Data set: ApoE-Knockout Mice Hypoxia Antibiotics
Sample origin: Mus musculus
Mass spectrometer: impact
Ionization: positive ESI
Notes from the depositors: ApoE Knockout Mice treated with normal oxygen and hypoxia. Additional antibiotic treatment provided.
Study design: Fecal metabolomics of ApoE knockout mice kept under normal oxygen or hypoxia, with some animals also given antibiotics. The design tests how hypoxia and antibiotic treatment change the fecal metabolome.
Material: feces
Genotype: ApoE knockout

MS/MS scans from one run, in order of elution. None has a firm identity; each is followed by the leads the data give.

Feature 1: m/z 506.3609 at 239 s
major (30-100%)	184.0737 [C5H15NO4P+] 104.1073 [C5H14NO+] 125.0013 506.3601 [C26H53NO6P+ precursor]
moderate (5-30%)	181.0281 492.3374 240.1024 98.9850 [H4O4P+] 97.0346 185.0752 109.1038 327.2878 109.1343 319.2464 404.2212 135.1137 164.8240 109.0677 291.1343 314.2457 392.1456 96.0835 166.0022 226.1697 279.1406 447.2137 130.0829 241.1317 310.1309 322.2779 327.2265 207.0880 224.1080 237.1101 444.3715 459.2919
Result: Ion C26H53NO6P+, likely [M+H]+ of C26H52NO6P; structure open.

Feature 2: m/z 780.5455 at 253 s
major (30-100%)	184.0740 146.9821 [C2H5NaO4P+]
moderate (5-30%)	599.4988 723.4929 [C39H73NaO8P+ loss of C3H7N] 721.4758 [C39H71NaO8P+ loss of C3H9N] 597.4832 577.5164 [C35H70NaO4+] 780.5389 576.5032 598.4925 [C33H70NNaO4P+] 185.0791
minor (0-5%)	575.5050 578.5305 724.4828
Result: Ion formula probably C42H80NNaO8P+. Likely class: Glycerophospholipids.

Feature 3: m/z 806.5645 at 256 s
major (30-100%)	184.0736 [C5H15NO4P+]
moderate (5-30%)	146.9826 749.4976 [C42H72NO8P+•] 104.1083 546.3520 623.5079 747.4880 806.5676 [C46H81NO8P+ precursor] 487.2791 185.0786 748.5073 488.2742 625.5029 601.5362 601.4987 [C35H70O5P+] 602.5217 603.5349 [C39H71O4+] 624.5022 [C40H66NO4+] 204.0901 304.8356
minor (0-5%)	804.4644 125.0028 453.0571 173.1382 465.2465 547.3569 548.3621 133.1029 145.1007 [C11H13+] 211.1393 253.1999 433.2177 622.5322 [C38H73NO3P+] 164.9917 188.1118 198.0783
Result: Ion C46H81NO8P+, likely [M+H]+ of C46H80NO8P; structure open. Likely class: Glycerophospholipids.

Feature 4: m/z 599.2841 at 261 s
major (30-100%)	313.1555 [C18H21N2O3+] 314.1584
moderate (5-30%)	299.1353 [C12H19N4O5+] 175.1450 [C8H19N2O2+] 165.0845 133.0878 115.0904 253.1776 [C10H25N2O5+] 159.1144 415.2545 225.1080 [C7H17N2O6+] 387.3468 103.0391 [C4H7O3+]
minor (0-5%)	157.0837 480.2847 139.0728 199.0271 209.1363 285.1572 [C12H21N4O4+] 511.3374 338.0201 135.1194 177.1159 216.8521 339.2636 345.2007 [C16H29N2O6+] 254.1577 338.2750 464.2800 100.0770 371.2286 121.1024 [C9H13+] 137.0861 237.1041 [C15H13N2O+] 265.2738 276.0551
Result: Ion formula probably C34H39N4O6+. This scan alone may not settle the call.

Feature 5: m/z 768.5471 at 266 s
major (30-100%)	184.0748 [C5H15NO4P+]
moderate (5-30%)	146.9832 585.4785 709.4872 768.5562 [C43H79NO8P+ precursor] 185.0761 563.5015 [C36H67O4+] 124.9996 [C2H6O4P+] 164.9942 [C4H6O5P+] 126.0234 84.0808 [C5H10N+] 166.0639 [C5H13NO3P+] 195.0050 [C5H8O6P+] 564.4982 [C35H66NO4+] 181.0803 348.0779 423.3233 [C22H48O5P+] 264.2685 [C18H34N+] 79.1111 479.2860 587.4841 197.0119 710.3715 93.0684 157.1063 163.1131 [C11H15O+] 203.1070 [C13H15O2+] 655.1667 148.9870 242.1224 186.1423 479.7221 152.0851 149.1159 155.1083 374.2468
Result: Ion formula probably C43H79NO8P+.

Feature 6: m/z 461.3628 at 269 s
major (30-100%)	165.0917 [C10H13O2+]
moderate (5-30%)	166.0946 137.0971 [C9H13O+] 149.0989 140.0739 95.0732 121.0668 121.1040 138.1023 343.2950 279.9999 310.3258 332.1624 118.0662 151.1117 [C10H15O+] 205.1070 189.1320 311.9627 315.1811
minor (0-5%)	133.0856
Result: Ion C29H49O4+, likely [M+H]+ of C29H48O4; structure open. Likely class: Prenol lipids.
Chance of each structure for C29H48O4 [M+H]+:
  0.49 13'-carboxy-alpha-tocopherol, Cc1c(C)c2c(c(C)c1O)CCC(C)(CCCC(C)CCCC(C)CCCC(C)C(=O)O)O2
  0.51 not listed

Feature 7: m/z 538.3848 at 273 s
major (30-100%)	184.0748 [C5H15NO4P+] 104.1092
moderate (5-30%)	538.3854 [C27H57NO7P+ precursor] 185.0774 186.0811 258.1136 148.0817
Result: A weak lead: LPC 19:0, C27H56NO7P, [M+H]+.

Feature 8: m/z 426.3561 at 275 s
major (30-100%)	165.0918 [C10H13O2+]
moderate (5-30%)	85.0288 [C4H5O2+] 137.0970 [C9H13O+] 426.3528 205.1238 [C13H17O2+]
minor (0-5%)	145.1057
Result: The ion is C25H48NO4+. This scan alone may not settle the call.

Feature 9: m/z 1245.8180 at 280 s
major (30-100%)	165.0917 [C10H13O2+]
moderate (5-30%)	429.3711 166.0952 430.3724 341.1235 [C16H21O8+]
Result: Ion formula probably C70H117O18+. This ion alone may not settle the call.

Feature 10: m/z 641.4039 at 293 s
major (30-100%)	165.0920 [C10H13O2+] 465.3698 [C30H50NaO2+]
moderate (5-30%)	166.0959 469.3653 [C29H50NaO3+] 466.3745 141.0189 [C6H5O4+] 217.0355 [C8H9O7+] 199.0227 [C6H8NaO6+] 641.4011 [C36H58NaO8+ precursor] 341.1285
minor (0-5%)	119.0867 [C9H11+] 468.3672 467.3794 163.0013 [C6H4NaO4+] 180.1142
Result: Ion formula probably C36H58NaO8+. This scan alone may not settle the call.

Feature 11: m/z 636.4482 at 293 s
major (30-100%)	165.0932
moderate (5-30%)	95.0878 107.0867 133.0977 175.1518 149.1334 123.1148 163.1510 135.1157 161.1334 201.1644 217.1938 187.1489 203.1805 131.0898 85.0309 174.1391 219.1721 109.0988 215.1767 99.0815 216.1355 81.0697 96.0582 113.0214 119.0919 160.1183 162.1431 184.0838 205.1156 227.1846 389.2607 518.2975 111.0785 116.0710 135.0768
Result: Ion formula probably C36H62NO8+. This ion alone may not settle the call. Much of the strong signal is not assigned to this ion.

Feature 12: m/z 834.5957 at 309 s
major (30-100%)	184.0749 [C5H15NO4P+]
moderate (5-30%)	282.2791 [C18H36NO+] 649.5153 [C36H74O7P+] 146.9837 [C4H4O4P+] 834.5917 124.9996 [C2H6O4P+] 652.6276 264.2751 185.0775 670.6342 652.5350 773.5095 635.6151 [C45H79O+] 265.2532 [C18H33O+] 653.6223 [C45H81O2+] 832.5913
minor (0-5%)	654.6215 [C44H80NO2+] 104.1072 [C5H14NO+] 634.6126 [C41H80NO3+] 650.5178 184.1535 86.0978 649.3540
Result: Ion C48H85NO8P+, likely [M+H]+ of C48H84NO8P; structure open.

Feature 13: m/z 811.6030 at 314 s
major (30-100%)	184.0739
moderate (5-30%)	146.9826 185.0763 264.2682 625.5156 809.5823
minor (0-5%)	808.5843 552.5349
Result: Probably PC 38:4, C46H84NO8P, as [M+H]+. The selected precursor is its M+1 isotope peak.

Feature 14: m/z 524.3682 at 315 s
major (30-100%)	184.0744 [C5H15NO4P+]
moderate (5-30%)	125.0001 [C2H6O4P+] 104.1050 268.2937 282.2844 186.0771 341.3009 199.0493 105.1011 141.0927 256.2621 146.0821 [C6H12NO3+] 300.2932 254.2753 175.1222 258.1085 491.5059 135.1161 448.3013 239.2278 286.1074 296.2022 86.0985 107.0859 [C8H11+] 155.0090 173.0242
minor (0-5%)	465.2346 522.3546 185.0748
Result: Ion formula probably C26H55NO7P+. Likely class: Glycerophospholipids.

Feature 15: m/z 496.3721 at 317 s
major (30-100%)	184.0747 [C5H15NO4P+]
moderate (5-30%)	420.3500 177.1599 323.3335 [C22H43O+] 104.1063 [C5H14NO+] 155.0134 466.2579 479.3184 185.0804 196.1214 226.9553 310.1259 125.0006 [C2H6O4P+] 199.0238 186.0731 217.0280 322.3324 340.3552 341.3567 478.3364
Result: Ion C25H55NO6P+, likely [M+H]+ of C25H54NO6P; structure open. This scan alone may not settle the call.
Chance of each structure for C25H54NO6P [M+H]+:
  0.18 1-O-Hexadecyl-2-O-methyl-rac-glycero-3-phosphocholine, CCCCCCCCCCCCCCCCOCC(COP(=O)([O-])OCC[N+](C)(C)C)OC
  0.08 1-O-hexadecyl-2-C-methyl-3-phosphatidylcholine, CCCCCCCCCCCCCCCCOCC(C)(O)COP(=O)([O-])OCC[N+](C)(C)C
  0.74 not listed

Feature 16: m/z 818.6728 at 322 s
major (30-100%)	184.0740 [C5H15NO4P+]
moderate (5-30%)	146.9817 638.6107 282.2783 [C18H36NO+] 757.5190 185.0786 637.5034 785.4218 300.2896 [C18H38NO2+]
minor (0-5%)	756.4921 636.6288 [C41H82NO3+] 264.2658 639.6161 186.0797 657.6195 635.5013 [C35H72O7P+] 637.6435
Result: Ion formula probably C45H93N3O7P+.
